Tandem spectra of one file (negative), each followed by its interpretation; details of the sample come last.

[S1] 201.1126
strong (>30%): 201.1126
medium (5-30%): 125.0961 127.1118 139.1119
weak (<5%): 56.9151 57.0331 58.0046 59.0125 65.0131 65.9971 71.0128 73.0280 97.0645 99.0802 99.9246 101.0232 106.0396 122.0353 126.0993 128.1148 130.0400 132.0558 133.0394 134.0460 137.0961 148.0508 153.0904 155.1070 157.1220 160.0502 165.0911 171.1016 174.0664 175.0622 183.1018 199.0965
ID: Neutral losses: CH2O to 171.1016, 2 H2O to 165.0911, CH2O2 to 155.1070, C2H2O3 to 127.1118. Collision energy 27.5.

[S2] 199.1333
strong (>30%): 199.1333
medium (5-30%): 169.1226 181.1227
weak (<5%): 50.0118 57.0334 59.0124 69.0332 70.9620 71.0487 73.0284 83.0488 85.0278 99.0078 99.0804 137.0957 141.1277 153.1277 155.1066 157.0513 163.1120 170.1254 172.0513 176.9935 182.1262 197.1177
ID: Neutral losses: H2O to 181.1227, CH2O to 169.1226. Collision energy 27.5.

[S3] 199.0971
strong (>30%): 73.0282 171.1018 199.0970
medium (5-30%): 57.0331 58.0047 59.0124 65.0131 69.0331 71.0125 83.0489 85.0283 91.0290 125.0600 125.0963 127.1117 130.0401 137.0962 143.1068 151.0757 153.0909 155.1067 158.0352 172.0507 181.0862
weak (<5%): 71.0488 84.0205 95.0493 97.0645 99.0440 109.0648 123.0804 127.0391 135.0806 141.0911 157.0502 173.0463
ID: Neutral losses: H2O to 181.0862, CO to 171.1018, CO2 to 155.1067, C2H2O3 to 125.0963. Collision energy 27.5.

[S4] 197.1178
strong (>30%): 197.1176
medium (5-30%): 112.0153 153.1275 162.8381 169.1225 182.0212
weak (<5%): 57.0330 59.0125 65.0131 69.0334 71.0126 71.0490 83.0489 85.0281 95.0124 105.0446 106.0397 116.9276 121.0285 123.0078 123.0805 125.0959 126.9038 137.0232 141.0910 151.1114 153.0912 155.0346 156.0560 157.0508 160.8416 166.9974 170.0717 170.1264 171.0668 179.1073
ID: Tentative composition C11H17O3-. The call may need more than this one scan. Collision energy 27.5.

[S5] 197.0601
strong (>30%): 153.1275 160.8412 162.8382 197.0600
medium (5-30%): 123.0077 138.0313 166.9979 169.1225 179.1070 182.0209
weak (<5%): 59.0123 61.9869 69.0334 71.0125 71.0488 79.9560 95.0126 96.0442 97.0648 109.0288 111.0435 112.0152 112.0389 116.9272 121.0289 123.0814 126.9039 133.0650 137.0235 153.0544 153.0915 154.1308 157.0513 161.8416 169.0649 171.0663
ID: Tentative composition C13H9O2-. Much of the strong signal is not assigned to this ion. Collision energy 27.5.

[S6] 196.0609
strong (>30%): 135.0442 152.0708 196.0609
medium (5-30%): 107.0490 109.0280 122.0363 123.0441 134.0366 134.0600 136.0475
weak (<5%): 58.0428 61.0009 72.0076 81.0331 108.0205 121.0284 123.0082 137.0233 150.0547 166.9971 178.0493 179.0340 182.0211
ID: Neutral losses: CO2 to 152.0708. By mass alone: 122.0363 C5H4N3O-. Collision energy 27.5.

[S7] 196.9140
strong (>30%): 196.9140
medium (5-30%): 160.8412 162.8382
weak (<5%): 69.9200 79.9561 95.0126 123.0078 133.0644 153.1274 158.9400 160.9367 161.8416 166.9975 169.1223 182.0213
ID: Reads as inorganic or metal-containing ion. Confidence 0.65. Collision energy 27.5.

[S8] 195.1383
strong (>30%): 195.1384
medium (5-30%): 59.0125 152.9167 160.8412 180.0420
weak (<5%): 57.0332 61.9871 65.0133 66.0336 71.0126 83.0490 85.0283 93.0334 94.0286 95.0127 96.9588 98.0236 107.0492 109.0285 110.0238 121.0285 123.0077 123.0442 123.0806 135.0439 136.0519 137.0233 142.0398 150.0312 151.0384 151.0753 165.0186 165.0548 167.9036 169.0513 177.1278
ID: Tentative composition C12H19O2-. The call may need more than this one scan. Collision energy 27.5.

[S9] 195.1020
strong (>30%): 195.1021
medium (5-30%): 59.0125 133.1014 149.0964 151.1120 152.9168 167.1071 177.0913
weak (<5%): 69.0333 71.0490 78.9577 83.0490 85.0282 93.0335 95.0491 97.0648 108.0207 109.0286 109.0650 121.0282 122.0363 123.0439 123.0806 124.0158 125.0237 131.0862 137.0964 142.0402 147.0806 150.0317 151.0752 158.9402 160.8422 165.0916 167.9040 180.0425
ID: Neutral losses: H2O to 177.0913, CO to 167.1071, CO2 to 151.1120, CH2O2 to 149.0964. By mass alone: 122.0363 C5H4N3O-, 108.0207 C4H2N3O-. Collision energy 27.5.

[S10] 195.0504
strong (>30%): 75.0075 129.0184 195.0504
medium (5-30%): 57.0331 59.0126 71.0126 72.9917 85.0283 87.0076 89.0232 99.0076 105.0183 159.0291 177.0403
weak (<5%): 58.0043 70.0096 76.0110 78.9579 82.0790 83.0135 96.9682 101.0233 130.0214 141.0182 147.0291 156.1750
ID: Tentative composition C6H11O7-. The call may need more than this one scan. Collision energy 27.5.

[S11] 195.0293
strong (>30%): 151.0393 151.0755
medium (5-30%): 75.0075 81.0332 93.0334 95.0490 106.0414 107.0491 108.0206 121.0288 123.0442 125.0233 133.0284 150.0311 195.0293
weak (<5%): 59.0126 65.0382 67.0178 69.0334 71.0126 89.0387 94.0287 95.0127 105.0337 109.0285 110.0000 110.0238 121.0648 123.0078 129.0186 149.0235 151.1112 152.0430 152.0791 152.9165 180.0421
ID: Likely formula C9H8O5 ([M-H]-, ion C9H7O5-). Collision energy 27.5.

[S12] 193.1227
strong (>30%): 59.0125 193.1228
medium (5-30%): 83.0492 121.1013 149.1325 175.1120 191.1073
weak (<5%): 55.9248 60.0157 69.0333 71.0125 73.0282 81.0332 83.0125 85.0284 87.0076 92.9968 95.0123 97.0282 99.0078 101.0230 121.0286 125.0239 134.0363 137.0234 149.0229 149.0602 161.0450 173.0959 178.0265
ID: Neutral losses: H2O to 175.1120, CO2 to 149.1325. Collision energy 27.5.

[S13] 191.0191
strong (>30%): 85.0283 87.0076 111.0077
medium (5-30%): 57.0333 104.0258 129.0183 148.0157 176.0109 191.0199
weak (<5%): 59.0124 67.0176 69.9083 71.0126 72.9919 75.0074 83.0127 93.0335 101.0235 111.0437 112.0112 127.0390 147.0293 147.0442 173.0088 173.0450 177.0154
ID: Tentative composition C6H7O7-. The call may need more than this one scan. Collision energy 27.5.

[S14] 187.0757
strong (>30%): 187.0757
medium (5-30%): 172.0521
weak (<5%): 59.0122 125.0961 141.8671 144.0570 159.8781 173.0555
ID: Formula candidates: C7H12ClN4-, score 0.11. Collision energy 27.5.

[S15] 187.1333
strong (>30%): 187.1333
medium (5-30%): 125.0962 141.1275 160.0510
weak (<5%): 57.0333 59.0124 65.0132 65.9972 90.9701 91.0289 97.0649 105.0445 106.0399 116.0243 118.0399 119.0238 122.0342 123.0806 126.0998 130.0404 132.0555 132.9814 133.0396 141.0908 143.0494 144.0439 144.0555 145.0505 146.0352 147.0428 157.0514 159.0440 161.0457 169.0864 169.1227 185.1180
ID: Neutral losses: H2O to 169.1227, CH2O2 to 141.1275. Collision energy 27.5.

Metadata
Source given for the study: Cucurbita moschata
MS platform: Q Exactive
Project: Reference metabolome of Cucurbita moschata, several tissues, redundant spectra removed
